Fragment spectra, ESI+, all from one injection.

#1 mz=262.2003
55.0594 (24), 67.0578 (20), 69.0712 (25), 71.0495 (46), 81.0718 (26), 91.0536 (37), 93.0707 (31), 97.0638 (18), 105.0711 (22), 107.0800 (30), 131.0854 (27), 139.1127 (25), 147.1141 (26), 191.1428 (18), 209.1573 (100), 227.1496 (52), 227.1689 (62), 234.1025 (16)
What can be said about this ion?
Composition C13H28NO4+; not identified further. Some main peaks are unassigned, so the spectrum may be mixed. Retention 16.7 min.

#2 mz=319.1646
91.0579 (32), 119.0900 (13), 120.0776 (18), 121.1008 (10, C9H13+), 129.0706 (13, C10H9+), 130.0648 (20, C9H8N+), 132.0790 (89), 155.0922 (12), 160.0862 (12), 178.0818 (33), 200.1481 (10), 227.1273 (35, C12H19O4+), 245.1717 (15), 255.1050 (19), 255.1199 (17), 273.0747 (15), 273.1609 (100, C16H21N2O2+), 319.1674 (33, C17H23N2O4+ (precursor))
Which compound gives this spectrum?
Ion C17H23N2O4+, likely [M+H]+ of C17H22N2O4; structure open. Confidence 0.80. Retention 16.7 min.

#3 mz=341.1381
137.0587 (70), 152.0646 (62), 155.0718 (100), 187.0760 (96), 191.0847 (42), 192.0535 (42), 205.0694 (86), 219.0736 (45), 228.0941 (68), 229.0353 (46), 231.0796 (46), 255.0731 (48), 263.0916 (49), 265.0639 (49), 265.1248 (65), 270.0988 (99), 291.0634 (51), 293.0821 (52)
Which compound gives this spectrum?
Tentative composition C20H21O5+. Retention 16.8 min.

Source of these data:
Source given for the study: vinegar
MS platform: Agilent 5977B,  TripleTOF5600
Material: commercial vinegar
Project: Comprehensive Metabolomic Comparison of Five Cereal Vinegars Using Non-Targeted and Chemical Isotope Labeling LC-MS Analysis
